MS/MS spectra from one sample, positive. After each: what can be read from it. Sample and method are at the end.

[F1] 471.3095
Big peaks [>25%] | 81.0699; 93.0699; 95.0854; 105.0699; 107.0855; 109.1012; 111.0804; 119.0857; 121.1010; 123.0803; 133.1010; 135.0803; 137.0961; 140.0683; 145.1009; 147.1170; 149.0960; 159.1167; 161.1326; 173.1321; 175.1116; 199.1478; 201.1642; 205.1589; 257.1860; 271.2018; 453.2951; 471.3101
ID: Best ion formula, uncertain: C29H43O5+. It comes off at 3.3 min.
Peak assignments: m/z 81.0699 C6H9+ | m/z 93.0699 C7H9+ | m/z 95.0854 C7H11+ | m/z 105.0699 C8H9+ | m/z 107.0855 C8H11+ | m/z 109.1012 C8H13+ | m/z 111.0804 C7H11O+ | m/z 119.0857 C9H11+ | m/z 121.1010 C9H13+ | m/z 123.0803 C8H11O+ | m/z 133.1010 C10H13+ | m/z 135.0803 C9H11O+ | m/z 137.0961 C9H13O+ | m/z 145.1009 C11H13+ | m/z 147.1170 C11H15+ | m/z 149.0960 C10H13O+ | m/z 159.1167 C12H15+ | m/z 161.1326 C12H17+ | m/z 173.1321 C13H17+ | m/z 175.1116 C12H15O+ | m/z 199.1478 C15H19+ | m/z 201.1642 C15H21+ | m/z 205.1589 C14H21O+ | m/z 471.3101 C29H43O5+ (precursor)

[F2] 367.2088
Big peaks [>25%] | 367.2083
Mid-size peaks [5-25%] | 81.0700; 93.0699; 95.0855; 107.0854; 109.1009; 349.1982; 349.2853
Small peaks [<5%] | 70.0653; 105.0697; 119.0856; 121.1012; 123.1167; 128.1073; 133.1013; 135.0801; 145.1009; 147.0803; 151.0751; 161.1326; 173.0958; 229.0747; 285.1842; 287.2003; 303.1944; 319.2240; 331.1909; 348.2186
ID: Precursor loses H2O to 349.1982, CH2O2 + H2O to 303.1944. Fragments with one fitting formula: 161.1326 C12H17+, 145.1009 C11H13+, 133.1013 C10H13+, 128.1073 C7H14NO+, 123.1167 C9H15+, 121.1012 C9H13+, 119.0856 C9H11+, 109.1009 C8H13+, 107.0854 C8H11+, 105.0697 C8H9+, 95.0855 C7H11+, 93.0699 C7H9+, 81.0700 C6H9+, 70.0653 C4H8N+. It comes off at 3.3 min.

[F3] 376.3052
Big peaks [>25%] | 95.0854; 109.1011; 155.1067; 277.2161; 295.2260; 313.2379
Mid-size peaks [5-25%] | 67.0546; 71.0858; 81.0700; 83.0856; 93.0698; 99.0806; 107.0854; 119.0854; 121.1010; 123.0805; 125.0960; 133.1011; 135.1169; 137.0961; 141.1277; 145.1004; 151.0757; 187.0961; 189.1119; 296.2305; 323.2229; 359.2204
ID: Best ion formula, uncertain: C20H42NO5+. It comes off at 3.3 min.
Possible structures for C20H38O5 [M+NH4]+ (probability): 13,14-dihydro Prostaglandin F1-alpha, CCCCCC(O)CCC1C(O)CC(O)C1CCCCCCC(=O)O, p=0.21 | CCCCCC(O)CCC1C(CCCCCCC(=O)O)CC(O)C1O, p=0.05 | other, p=0.74
Peak assignments: m/z 67.0546 C5H7+ | m/z 71.0858 C5H11+ | m/z 81.0700 C6H9+ | m/z 83.0856 C6H11+ | m/z 93.0698 C7H9+ | m/z 95.0854 C7H11+ | m/z 99.0806 C6H11O+ | m/z 107.0854 C8H11+ | m/z 109.1011 C8H13+ | m/z 119.0854 C9H11+ | m/z 121.1010 C9H13+ | m/z 123.0805 C8H11O+ | m/z 125.0960 C8H13O+ | m/z 133.1011 C10H13+ | m/z 135.1169 C10H15+ | m/z 137.0961 C9H13O+ | m/z 141.1277 C9H17O+ | m/z 145.1004 C11H13+ | m/z 151.0757 C9H11O2+ | m/z 155.1067 C9H15O2+ | m/z 187.0961 C9H15O4+ (C11H27NO lost) | m/z 189.1119 C9H17O4+ (C11H25NO lost) | m/z 277.2161 C18H29O2+ (C2H13NO3 lost) | m/z 295.2260 C18H31O3+ (C2H11NO2 lost) | m/z 313.2379 C18H33O4+ (C2H9NO lost)

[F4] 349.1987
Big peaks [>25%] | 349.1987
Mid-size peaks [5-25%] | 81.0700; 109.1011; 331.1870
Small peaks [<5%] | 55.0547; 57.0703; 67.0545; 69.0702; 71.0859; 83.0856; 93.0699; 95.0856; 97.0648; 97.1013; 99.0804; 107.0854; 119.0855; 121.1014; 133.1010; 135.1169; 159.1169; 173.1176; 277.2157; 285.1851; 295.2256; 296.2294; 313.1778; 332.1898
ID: Composition C20H29O5+; not identified further. This scan alone may not settle the call. It comes off at 3.6 min.
Peak assignments: m/z 55.0547 C4H7+ | m/z 57.0703 C4H9+ | m/z 67.0545 C5H7+ | m/z 69.0702 C5H9+ | m/z 71.0859 C5H11+ | m/z 81.0700 C6H9+ | m/z 83.0856 C6H11+ | m/z 93.0699 C7H9+ | m/z 95.0856 C7H11+ | m/z 97.0648 C6H9O+ | m/z 97.1013 C7H13+ | m/z 99.0804 C6H11O+ | m/z 107.0854 C8H11+ | m/z 109.1011 C8H13+ | m/z 119.0855 C9H11+ | m/z 121.1014 C9H13+ | m/z 133.1010 C10H13+ | m/z 135.1169 C10H15+ | m/z 159.1169 C12H15+ (C8H14O5 lost) | m/z 173.1176 C9H17O3+ (C11H12O2 lost) | m/z 277.2157 C18H29O2+ (C2O3 lost) | m/z 285.1851 C19H25O2+ (CH2O2 + H2O lost) | m/z 313.1778 C20H25O3+ (2 H2O lost) | m/z 349.1987 C20H29O5+ (precursor)

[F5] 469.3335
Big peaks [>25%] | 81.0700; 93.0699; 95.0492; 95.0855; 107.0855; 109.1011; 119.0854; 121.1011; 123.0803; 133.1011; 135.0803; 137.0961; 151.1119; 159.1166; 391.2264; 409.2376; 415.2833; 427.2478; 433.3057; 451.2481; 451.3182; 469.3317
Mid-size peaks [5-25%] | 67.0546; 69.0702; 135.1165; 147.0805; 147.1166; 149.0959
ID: Best ion formula, uncertain: C30H45O4+. This ion alone may not settle the call. It comes off at 4.0 min.
Peak assignments: m/z 67.0546 C5H7+ | m/z 69.0702 C5H9+ | m/z 81.0700 C6H9+ | m/z 93.0699 C7H9+ | m/z 95.0492 C6H7O+ | m/z 95.0855 C7H11+ | m/z 107.0855 C8H11+ | m/z 109.1011 C8H13+ | m/z 119.0854 C9H11+ | m/z 121.1011 C9H13+ | m/z 123.0803 C8H11O+ | m/z 133.1011 C10H13+ | m/z 135.0803 C9H11O+ | m/z 135.1165 C10H15+ | m/z 137.0961 C9H13O+ | m/z 147.0805 C10H11O+ | m/z 147.1166 C11H15+ | m/z 149.0959 C10H13O+ | m/z 151.1119 C10H15O+ | m/z 159.1166 C12H15+ | m/z 415.2833 C26H39O4+ (C4H6 lost) | m/z 451.3182 C30H43O3+ (H2O lost) | m/z 469.3317 C30H45O4+ (precursor)

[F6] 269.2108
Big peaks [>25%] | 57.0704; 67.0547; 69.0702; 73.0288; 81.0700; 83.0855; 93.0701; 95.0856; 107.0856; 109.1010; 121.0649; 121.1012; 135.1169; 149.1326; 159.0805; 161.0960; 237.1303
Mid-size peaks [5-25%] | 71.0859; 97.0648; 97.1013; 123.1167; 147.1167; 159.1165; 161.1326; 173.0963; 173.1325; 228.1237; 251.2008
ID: Composition C16H29O3+; not identified further. It comes off at 4.1 min.
Peak assignments: m/z 57.0704 C4H9+ | m/z 67.0547 C5H7+ | m/z 69.0702 C5H9+ | m/z 71.0859 C5H11+ (C11H18O3 lost) | m/z 73.0288 C3H5O2+ (C13H24O lost) | m/z 81.0700 C6H9+ (C10H20O3 lost) | m/z 83.0855 C6H11+ (C10H18O3 lost) | m/z 93.0701 C7H9+ (C9H20O3 lost) | m/z 95.0856 C7H11+ (C9H18O3 lost) | m/z 97.0648 C6H9O+ (C10H20O2 lost) | m/z 97.1013 C7H13+ (C9H16O3 lost) | m/z 107.0856 C8H11+ (C8H18O3 lost) | m/z 109.1010 C8H13+ (C8H16O3 lost) | m/z 121.0649 C8H9O+ (C8H20O2 lost) | m/z 121.1012 C9H13+ (C7H16O3 lost) | m/z 123.1167 C9H15+ (C7H14O3 lost) | m/z 135.1169 C10H15+ (C6H14O3 lost) | m/z 147.1167 C11H15+ (C5H14O3 lost) | m/z 149.1326 C11H17+ (C5H12O3 lost) | m/z 173.1325 C13H17+ (C3H12O3 lost) | m/z 251.2008 C16H27O2+ (H2O lost)

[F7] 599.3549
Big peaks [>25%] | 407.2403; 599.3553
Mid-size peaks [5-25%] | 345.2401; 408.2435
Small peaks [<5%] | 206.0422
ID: Best ion formula, uncertain: C33H52NaO8+. It comes off at 4.1 min.
Peak assignments: m/z 345.2401 C20H34NaO3+ | m/z 599.3553 C33H52NaO8+ (precursor)

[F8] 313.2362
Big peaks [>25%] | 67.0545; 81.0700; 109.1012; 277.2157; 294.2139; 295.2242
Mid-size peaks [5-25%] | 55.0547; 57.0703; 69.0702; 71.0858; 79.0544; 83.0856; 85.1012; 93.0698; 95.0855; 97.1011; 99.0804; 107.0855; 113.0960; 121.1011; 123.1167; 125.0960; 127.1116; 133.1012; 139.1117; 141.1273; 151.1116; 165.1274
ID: Likely formula C18H32O4 ([M+H]+, ion C18H33O4+). It comes off at 4.2 min.
Peak assignments: m/z 55.0547 C4H7+ | m/z 57.0703 C4H9+ | m/z 67.0545 C5H7+ | m/z 69.0702 C5H9+ | m/z 71.0858 C5H11+ | m/z 79.0544 C6H7+ | m/z 81.0700 C6H9+ | m/z 83.0856 C6H11+ | m/z 85.1012 C6H13+ | m/z 93.0698 C7H9+ | m/z 95.0855 C7H11+ | m/z 97.1011 C7H13+ | m/z 99.0804 C6H11O+ | m/z 107.0855 C8H11+ | m/z 109.1012 C8H13+ | m/z 113.0960 C7H13O+ | m/z 121.1011 C9H13+ (C9H20O4 lost) | m/z 123.1167 C9H15+ (C9H18O4 lost) | m/z 125.0960 C8H13O+ (C10H20O3 lost) | m/z 127.1116 C8H15O+ (C10H18O3 lost) | m/z 133.1012 C10H13+ (C8H20O4 lost) | m/z 139.1117 C9H15O+ (C9H18O3 lost) | m/z 141.1273 C9H17O+ (C9H16O3 lost) | m/z 151.1116 C10H15O+ (C8H18O3 lost) | m/z 165.1274 C11H17O+ (C7H16O3 lost) | m/z 277.2157 C18H29O2+ (2 H2O lost)

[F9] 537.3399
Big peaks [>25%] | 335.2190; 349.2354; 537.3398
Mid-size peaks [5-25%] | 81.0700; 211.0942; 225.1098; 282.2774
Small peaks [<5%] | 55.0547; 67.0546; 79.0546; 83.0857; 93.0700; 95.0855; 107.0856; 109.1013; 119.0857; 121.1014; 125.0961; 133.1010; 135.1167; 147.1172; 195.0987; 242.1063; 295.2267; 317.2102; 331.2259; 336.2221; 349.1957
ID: Best ion formula, uncertain: C28H50NaO8+. It comes off at 4.2 min.
Peak assignments: m/z 55.0547 C4H7+ | m/z 67.0546 C5H7+ | m/z 79.0546 C6H7+ | m/z 81.0700 C6H9+ | m/z 83.0857 C6H11+ | m/z 93.0700 C7H9+ | m/z 95.0855 C7H11+ | m/z 107.0856 C8H11+ | m/z 109.1013 C8H13+ | m/z 119.0857 C9H11+ | m/z 121.1014 C9H13+ | m/z 125.0961 C8H13O+ | m/z 133.1010 C10H13+ | m/z 135.1167 C10H15+ | m/z 147.1172 C11H15+ | m/z 195.0987 C9H16NaO3+ | m/z 211.0942 C9H16NaO4+ | m/z 225.1098 C10H18NaO4+ | m/z 295.2267 C18H31O3+ | m/z 317.2102 C18H30NaO3+ | m/z 331.2259 C19H32NaO3+ | m/z 335.2190 C18H32NaO4+ | m/z 537.3398 C28H50NaO8+ (precursor)

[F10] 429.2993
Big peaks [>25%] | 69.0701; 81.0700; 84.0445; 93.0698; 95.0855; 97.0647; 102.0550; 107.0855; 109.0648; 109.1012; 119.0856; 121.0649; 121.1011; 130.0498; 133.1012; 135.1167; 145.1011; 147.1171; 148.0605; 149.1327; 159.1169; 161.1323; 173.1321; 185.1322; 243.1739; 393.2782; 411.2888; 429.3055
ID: Precursor loses H2O to 411.2888, 2 H2O to 393.2782. Fragments with one fitting formula: 173.1321 C13H17+, 161.1323 C12H17+, 159.1169 C12H15+, 149.1327 C11H17+, 147.1171 C11H15+, 145.1011 C11H13+, 135.1167 C10H15+, 133.1012 C10H13+, 130.0498 C5H8NO3+, 121.1011 C9H13+, 121.0649 C8H9O+, 119.0856 C9H11+, 109.1012 C8H13+, 107.0855 C8H11+, 102.0550 C4H8NO2+, 95.0855 C7H11+, 93.0698 C7H9+, 84.0445 C4H6NO+, 81.0700 C6H9+, 69.0701 C5H9+. It comes off at 4.2 min.

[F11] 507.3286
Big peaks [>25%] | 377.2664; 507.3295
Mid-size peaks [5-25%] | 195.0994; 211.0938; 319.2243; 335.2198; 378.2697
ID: Likely formula C27H48O7 ([M+Na]+, ion C27H48NaO7+). This scan alone may not settle the call. It comes off at 4.3 min.
Peak assignments: m/z 195.0994 C9H16NaO3+ | m/z 211.0938 C9H16NaO4+ | m/z 319.2243 C18H32NaO3+ (C9H16O4 lost) | m/z 507.3295 C27H48NaO7+ (precursor)

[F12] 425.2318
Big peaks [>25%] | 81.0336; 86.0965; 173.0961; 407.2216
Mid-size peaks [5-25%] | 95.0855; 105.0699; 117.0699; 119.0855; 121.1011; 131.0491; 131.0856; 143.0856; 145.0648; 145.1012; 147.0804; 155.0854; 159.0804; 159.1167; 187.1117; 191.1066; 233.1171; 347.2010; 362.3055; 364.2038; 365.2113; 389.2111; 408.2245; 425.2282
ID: Precursor loses H2O to 407.2216, 2 H2O to 389.2111, C2H4O2 to 365.2113. Fragments with one fitting formula: 159.1167 C12H15+, 155.0854 C12H11+, 145.1012 C11H13+, 143.0856 C11H11+, 131.0856 C10H11+, 121.1011 C9H13+, 119.0855 C9H11+, 117.0699 C9H9+, 105.0699 C8H9+, 95.0855 C7H11+, 86.0965 C5H12N+, 81.0336 C5H5O+. It comes off at 4.4 min.

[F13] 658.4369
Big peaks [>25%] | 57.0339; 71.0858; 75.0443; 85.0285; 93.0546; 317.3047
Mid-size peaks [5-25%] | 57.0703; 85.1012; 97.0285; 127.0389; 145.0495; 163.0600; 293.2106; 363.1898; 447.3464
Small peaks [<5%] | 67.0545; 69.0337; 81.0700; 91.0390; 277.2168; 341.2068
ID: Best ion formula, uncertain: C31H64NO13+. It comes off at 4.4 min.
Peak assignments: m/z 57.0339 C3H5O+ | m/z 57.0703 C4H9+ | m/z 67.0545 C5H7+ | m/z 69.0337 C4H5O+ | m/z 71.0858 C5H11+ | m/z 75.0443 C3H7O2+ | m/z 81.0700 C6H9+ | m/z 85.0285 C4H5O2+ | m/z 85.1012 C6H13+ | m/z 91.0390 C3H7O3+ | m/z 93.0546 C3H9O3+ | m/z 97.0285 C5H5O2+ | m/z 127.0389 C6H7O3+ | m/z 145.0495 C6H9O4+ | m/z 163.0600 C6H11O5+ | m/z 277.2168 C18H29O2+ | m/z 293.2106 C18H29O3+ | m/z 317.3047 C19H41O3+ | m/z 447.3464 C28H47O4+

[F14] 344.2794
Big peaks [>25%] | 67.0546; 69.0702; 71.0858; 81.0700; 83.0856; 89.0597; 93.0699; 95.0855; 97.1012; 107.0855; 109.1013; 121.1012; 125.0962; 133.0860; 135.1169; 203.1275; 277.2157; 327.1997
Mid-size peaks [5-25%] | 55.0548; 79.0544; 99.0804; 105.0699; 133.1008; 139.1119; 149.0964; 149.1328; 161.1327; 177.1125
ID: Likely formula C19H34O4 ([M+NH4]+, ion C19H38NO4+). It comes off at 4.4 min.
Peak assignments: m/z 55.0548 C4H7+ | m/z 67.0546 C5H7+ | m/z 69.0702 C5H9+ | m/z 71.0858 C5H11+ | m/z 79.0544 C6H7+ | m/z 81.0700 C6H9+ | m/z 83.0856 C6H11+ | m/z 93.0699 C7H9+ | m/z 95.0855 C7H11+ | m/z 97.1012 C7H13+ | m/z 99.0804 C6H11O+ | m/z 105.0699 C8H9+ | m/z 107.0855 C8H11+ | m/z 109.1013 C8H13+ | m/z 121.1012 C9H13+ | m/z 125.0962 C8H13O+ | m/z 133.1008 C10H13+ | m/z 135.1169 C10H15+ | m/z 139.1119 C9H15O+ | m/z 149.0964 C10H13O+ (C9H25NO3 lost) | m/z 149.1328 C11H17+ (C8H21NO4 lost) | m/z 161.1327 C12H17+ (C7H21NO4 lost) | m/z 203.1275 C10H19O4+ (C9H19N lost) | m/z 277.2157 C18H29O2+ (CH9NO2 lost)

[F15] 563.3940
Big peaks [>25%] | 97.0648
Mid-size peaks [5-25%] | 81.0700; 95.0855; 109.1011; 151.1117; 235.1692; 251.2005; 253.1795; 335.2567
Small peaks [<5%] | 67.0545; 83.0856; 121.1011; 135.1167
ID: Best ion formula, uncertain: C33H55O7+. It comes off at 4.5 min.
Peak assignments: m/z 67.0545 C5H7+ | m/z 81.0700 C6H9+ | m/z 83.0856 C6H11+ | m/z 95.0855 C7H11+ | m/z 97.0648 C6H9O+ | m/z 109.1011 C8H13+ | m/z 121.1011 C9H13+ | m/z 135.1167 C10H15+ | m/z 151.1117 C10H15O+ | m/z 235.1692 C15H23O2+ | m/z 251.2005 C16H27O2+ | m/z 253.1795 C15H25O3+ | m/z 335.2567 C21H35O3+

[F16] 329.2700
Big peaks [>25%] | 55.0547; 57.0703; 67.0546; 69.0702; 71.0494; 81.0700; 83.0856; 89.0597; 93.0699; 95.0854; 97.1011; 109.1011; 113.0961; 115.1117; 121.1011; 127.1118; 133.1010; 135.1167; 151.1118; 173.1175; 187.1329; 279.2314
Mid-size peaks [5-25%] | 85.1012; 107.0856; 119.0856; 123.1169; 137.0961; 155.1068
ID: Likely formula C19H36O4 ([M+H]+, ion C19H37O4+). Likely class: Fatty Acyls. It comes off at 4.6 min.
Peak assignments: m/z 55.0547 C4H7+ | m/z 57.0703 C4H9+ | m/z 67.0546 C5H7+ | m/z 69.0702 C5H9+ | m/z 71.0494 C4H7O+ | m/z 81.0700 C6H9+ | m/z 83.0856 C6H11+ | m/z 85.1012 C6H13+ | m/z 93.0699 C7H9+ | m/z 95.0854 C7H11+ | m/z 97.1011 C7H13+ | m/z 107.0856 C8H11+ | m/z 109.1011 C8H13+ | m/z 113.0961 C7H13O+ | m/z 115.1117 C7H15O+ | m/z 119.0856 C9H11+ | m/z 121.1011 C9H13+ | m/z 123.1169 C9H15+ | m/z 127.1118 C8H15O+ | m/z 133.1010 C10H13+ (C9H24O4 lost) | m/z 135.1167 C10H15+ (C9H22O4 lost) | m/z 137.0961 C9H13O+ (C10H24O3 lost) | m/z 151.1118 C10H15O+ (C9H22O3 lost) | m/z 155.1068 C9H15O2+ (C10H22O2 lost) | m/z 173.1175 C9H17O3+ (C10H20O lost) | m/z 187.1329 C10H19O3+ (C9H18O lost) | m/z 279.2314 C18H31O2+ (CH6O2 lost)

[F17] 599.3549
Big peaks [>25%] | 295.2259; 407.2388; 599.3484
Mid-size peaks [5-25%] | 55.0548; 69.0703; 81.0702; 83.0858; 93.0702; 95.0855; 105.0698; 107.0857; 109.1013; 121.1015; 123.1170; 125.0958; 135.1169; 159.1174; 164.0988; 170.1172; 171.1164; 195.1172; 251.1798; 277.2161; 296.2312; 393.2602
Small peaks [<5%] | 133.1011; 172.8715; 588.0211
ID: Fragments with one fitting formula: 171.1164 C13H15+, 159.1174 C12H15+, 135.1169 C10H15+, 123.1170 C9H15+, 121.1015 C9H13+, 109.1013 C8H13+, 107.0857 C8H11+, 105.0698 C8H9+, 95.0855 C7H11+, 93.0702 C7H9+, 83.0858 C6H11+, 81.0702 C6H9+, 69.0703 C5H9+, 55.0548 C4H7+. It comes off at 4.6 min.

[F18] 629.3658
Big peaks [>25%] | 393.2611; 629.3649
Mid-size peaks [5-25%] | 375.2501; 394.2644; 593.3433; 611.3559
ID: Best ion formula, uncertain: C34H54NaO9+. It comes off at 4.7 min.
Peak assignments: m/z 375.2501 C21H36NaO4+ | m/z 611.3559 C34H52NaO8+ (H2O lost) | m/z 629.3649 C34H54NaO9+ (precursor)

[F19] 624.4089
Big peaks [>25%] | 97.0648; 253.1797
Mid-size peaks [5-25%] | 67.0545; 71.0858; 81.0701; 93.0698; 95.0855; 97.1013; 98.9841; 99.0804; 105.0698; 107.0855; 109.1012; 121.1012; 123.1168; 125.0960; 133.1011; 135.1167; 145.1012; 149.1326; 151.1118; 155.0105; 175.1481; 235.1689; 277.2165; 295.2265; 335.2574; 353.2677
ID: Best ion formula, uncertain: C34H58NO9+. It comes off at 4.8 min.
Peak assignments: m/z 67.0545 C5H7+ | m/z 71.0858 C5H11+ | m/z 81.0701 C6H9+ | m/z 93.0698 C7H9+ | m/z 95.0855 C7H11+ | m/z 97.0648 C6H9O+ | m/z 97.1013 C7H13+ | m/z 99.0804 C6H11O+ | m/z 105.0698 C8H9+ | m/z 107.0855 C8H11+ | m/z 109.1012 C8H13+ | m/z 121.1012 C9H13+ | m/z 123.1168 C9H15+ | m/z 125.0960 C8H13O+ | m/z 133.1011 C10H13+ | m/z 135.1167 C10H15+ | m/z 145.1012 C11H13+ | m/z 149.1326 C11H17+ | m/z 151.1118 C10H15O+ | m/z 175.1481 C13H19+ | m/z 235.1689 C15H23O2+ | m/z 253.1797 C15H25O3+ | m/z 277.2165 C18H29O2+ | m/z 295.2265 C18H31O3+ | m/z 335.2574 C21H35O3+ | m/z 353.2677 C21H37O4+

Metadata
Source given for the study: environmental samples
Instrument: Q Exactive
Study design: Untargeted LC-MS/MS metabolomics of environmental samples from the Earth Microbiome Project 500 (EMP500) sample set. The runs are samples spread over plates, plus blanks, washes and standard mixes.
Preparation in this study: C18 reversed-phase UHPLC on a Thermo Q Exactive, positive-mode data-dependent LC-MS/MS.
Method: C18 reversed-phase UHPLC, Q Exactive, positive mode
Project: EMP 500 Metabolomics
